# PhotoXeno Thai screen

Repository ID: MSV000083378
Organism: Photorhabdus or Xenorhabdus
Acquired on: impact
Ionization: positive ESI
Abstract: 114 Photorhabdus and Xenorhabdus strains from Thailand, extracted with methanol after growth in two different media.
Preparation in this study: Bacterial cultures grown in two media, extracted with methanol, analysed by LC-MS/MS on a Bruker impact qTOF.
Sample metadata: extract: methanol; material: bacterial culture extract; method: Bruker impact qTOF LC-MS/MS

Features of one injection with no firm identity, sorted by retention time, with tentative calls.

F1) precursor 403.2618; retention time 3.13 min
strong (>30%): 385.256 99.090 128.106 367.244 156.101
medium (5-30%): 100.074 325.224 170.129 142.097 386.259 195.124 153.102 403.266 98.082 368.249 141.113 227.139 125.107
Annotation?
Mass differences fit 2 H2O to 367.244. Small ions: 99.090 C5H11N2+.

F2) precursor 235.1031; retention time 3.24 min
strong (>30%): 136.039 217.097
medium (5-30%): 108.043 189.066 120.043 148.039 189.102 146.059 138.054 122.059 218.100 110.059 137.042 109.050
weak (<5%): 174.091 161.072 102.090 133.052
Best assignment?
Likely formula C12H14N2O3 ([M+H]+, ion C12H15N2O3+). Confidence 0.79.
Fragment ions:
  108.043 C6H6NO+
  110.059 C6H8NO+
  120.043 C7H6NO+
  122.059 C7H8NO+
  136.039 C7H6NO2+ (C5H9NO lost)
  138.054 C7H8NO2+ (C5H7NO lost)
  146.059 C9H8NO+ (C3H7NO2 lost)
  148.039 C8H6NO2+ (C4H9NO lost)
  161.072 C9H9N2O+ (C3H6O2 lost)
  174.091 C11H12NO+ (CH3NO2 lost)
  189.066 C10H9N2O2+ (C2H6O lost)
  189.102 C11H13N2O+ (CH2O2 lost)
  217.097 C12H13N2O2+ (H2O lost)

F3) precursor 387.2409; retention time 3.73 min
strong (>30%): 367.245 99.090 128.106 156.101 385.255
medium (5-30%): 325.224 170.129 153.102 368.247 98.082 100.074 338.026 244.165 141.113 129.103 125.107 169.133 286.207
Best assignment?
Small ions: 99.090 C5H11N2+.

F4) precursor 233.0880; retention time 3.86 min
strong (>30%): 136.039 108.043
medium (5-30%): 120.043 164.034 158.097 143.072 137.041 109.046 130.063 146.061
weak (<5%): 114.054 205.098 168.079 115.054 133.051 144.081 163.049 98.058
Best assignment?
Tentative formulas, best first: C12H13N2O3+ 0.18.

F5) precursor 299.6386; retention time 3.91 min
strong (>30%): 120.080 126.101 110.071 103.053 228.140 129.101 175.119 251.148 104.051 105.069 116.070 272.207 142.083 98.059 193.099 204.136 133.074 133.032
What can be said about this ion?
No annotation.

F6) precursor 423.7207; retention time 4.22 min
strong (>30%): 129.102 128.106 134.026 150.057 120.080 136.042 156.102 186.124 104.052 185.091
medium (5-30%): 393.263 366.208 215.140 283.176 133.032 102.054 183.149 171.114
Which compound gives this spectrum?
Small ions: 102.054 C4H8NO2+.

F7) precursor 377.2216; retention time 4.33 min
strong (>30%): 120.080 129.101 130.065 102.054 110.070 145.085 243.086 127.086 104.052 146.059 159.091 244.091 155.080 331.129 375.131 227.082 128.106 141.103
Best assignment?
Small ions: 102.054 C4H8NO2+.

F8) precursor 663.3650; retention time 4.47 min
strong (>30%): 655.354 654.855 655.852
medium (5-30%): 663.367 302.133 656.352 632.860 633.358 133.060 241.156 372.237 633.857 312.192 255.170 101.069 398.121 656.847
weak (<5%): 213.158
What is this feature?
Mass differences fit CH2O to 633.358. Small ions: 101.069 C4H9N2O+.

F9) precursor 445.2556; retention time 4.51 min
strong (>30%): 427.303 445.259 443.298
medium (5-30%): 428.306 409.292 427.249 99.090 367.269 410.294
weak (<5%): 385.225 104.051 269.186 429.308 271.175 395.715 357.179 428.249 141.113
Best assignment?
Mass differences fit H2O to 427.249. Small ions: 99.090 C5H11N2+.

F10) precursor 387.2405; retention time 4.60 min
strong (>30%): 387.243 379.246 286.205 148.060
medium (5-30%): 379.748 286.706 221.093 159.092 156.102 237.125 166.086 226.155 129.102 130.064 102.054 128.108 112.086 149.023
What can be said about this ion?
Small ions: 102.054 C4H8NO2+.

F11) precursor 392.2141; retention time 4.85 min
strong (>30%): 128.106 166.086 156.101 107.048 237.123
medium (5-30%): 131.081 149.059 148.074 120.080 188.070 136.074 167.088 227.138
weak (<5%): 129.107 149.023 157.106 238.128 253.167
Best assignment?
Tentative formulas, best first: C20H30N3O5+ 0.48.

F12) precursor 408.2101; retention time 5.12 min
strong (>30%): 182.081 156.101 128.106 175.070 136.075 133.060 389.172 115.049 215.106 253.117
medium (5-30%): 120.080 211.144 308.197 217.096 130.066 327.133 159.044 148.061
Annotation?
Tentative formulas, best first: C20H30N3O6+ 0.09.

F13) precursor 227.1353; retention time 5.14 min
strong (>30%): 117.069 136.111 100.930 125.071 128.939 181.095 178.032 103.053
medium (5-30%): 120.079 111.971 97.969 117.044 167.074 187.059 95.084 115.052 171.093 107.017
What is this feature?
Mass differences fit C2H6O to 181.095.

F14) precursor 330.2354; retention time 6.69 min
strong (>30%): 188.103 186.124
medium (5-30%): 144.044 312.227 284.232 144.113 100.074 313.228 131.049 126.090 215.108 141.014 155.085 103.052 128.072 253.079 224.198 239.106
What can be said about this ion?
Mass differences fit H2O to 312.227, CH2O2 to 284.232. Tentative formulas, best first: C16H32N3O4+ 0.88. If right, neutral C16H31N3O4, [M+H]+. If C16H32N3O4+: fragments: 312.227 C16H30N3O3+, 284.232 C15H30N3O2+, 224.198 C14H26NO+, 188.103 C7H14N3O3+, 155.085 C12H11+, 144.113 C6H14N3O+, 144.044 C9H6NO+, 131.049 C9H7O+, 126.090 C7H12NO+, 103.052 C8H7+, 100.074 C5H10NO+.

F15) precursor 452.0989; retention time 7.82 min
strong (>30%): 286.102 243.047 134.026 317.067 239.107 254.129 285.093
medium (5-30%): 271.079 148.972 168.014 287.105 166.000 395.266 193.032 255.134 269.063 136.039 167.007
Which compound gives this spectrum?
Tentative formulas, best first: C20H24NO7P2+ 0.19.

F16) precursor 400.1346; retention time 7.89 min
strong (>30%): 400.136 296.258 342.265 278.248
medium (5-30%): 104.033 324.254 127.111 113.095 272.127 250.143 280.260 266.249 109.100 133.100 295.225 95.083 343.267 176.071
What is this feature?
Small ions: 104.033 C3H6NO3+.

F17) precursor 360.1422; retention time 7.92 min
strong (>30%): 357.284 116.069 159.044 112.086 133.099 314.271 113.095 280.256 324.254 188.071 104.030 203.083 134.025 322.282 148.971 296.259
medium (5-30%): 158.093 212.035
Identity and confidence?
Small ions: 116.069 C5H10NO2+.

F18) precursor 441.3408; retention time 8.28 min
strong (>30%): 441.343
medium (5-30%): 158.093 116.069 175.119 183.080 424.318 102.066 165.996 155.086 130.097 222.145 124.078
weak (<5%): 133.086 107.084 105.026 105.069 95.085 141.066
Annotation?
Mass differences fit NH3 to 424.318. Tentative formulas, best first: C23H45N4O4+ 0.76. If C23H45N4O4+: fragment formulas: 424.318 C23H42N3O4+, 222.145 C8H20N3O4+, 183.080 C13H11O+, 175.119 C6H15N4O2+, 158.093 C6H12N3O2+, 155.086 C12H11+, 141.066 C6H9N2O2+, 130.097 C5H12N3O+, 116.069 C5H10NO2+, 107.084 C8H11+, 105.069 C8H9+, 102.066 C3H8N3O+, 95.085 C7H11+. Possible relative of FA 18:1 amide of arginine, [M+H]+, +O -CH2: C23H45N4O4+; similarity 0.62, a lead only.

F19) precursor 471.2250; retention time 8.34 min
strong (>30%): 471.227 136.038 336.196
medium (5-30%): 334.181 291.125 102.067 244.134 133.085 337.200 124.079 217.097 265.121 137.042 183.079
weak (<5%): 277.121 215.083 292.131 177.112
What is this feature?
Tentative formulas, best first: C21H35N4O6S+ 0.22.

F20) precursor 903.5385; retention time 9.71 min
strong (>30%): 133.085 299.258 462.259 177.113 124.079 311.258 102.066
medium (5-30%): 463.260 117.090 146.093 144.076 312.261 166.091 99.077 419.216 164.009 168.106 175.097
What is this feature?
Ion formula probably C42H85N2O14P2+. Likely class: Glycerophospholipids. Confidence 0.77.
Fragment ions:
  117.090 C6H13O2+
  133.085 C6H13O3+
  164.009 C4H7NO4P+

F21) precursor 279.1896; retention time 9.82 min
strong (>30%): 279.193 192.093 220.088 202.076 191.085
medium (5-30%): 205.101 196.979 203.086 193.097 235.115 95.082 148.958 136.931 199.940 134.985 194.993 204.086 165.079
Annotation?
Unassigned.

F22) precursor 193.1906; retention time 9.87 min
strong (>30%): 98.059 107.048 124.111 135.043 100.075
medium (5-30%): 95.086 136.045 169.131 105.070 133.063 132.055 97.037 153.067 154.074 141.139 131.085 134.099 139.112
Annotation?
Unassigned.

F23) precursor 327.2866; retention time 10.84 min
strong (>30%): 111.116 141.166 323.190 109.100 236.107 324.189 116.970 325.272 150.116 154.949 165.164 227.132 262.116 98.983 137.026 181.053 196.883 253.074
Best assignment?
Ion formula probably C20H39O3+. Some main peaks are unassigned, so the spectrum may be mixed.

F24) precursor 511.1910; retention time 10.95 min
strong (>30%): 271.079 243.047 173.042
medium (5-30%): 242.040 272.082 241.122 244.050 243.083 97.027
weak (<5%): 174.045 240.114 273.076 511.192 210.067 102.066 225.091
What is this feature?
Tentative formulas, best first: C28H31O9+ 0.25; C26H32NaO9+ 0.15.

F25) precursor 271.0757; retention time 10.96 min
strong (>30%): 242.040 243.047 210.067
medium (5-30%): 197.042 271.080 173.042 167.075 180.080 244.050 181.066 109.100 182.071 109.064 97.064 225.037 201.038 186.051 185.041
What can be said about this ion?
Mass differences fit C2H4 to 243.047. Tentative formulas, best first: C16H15O2S+ 0.23.
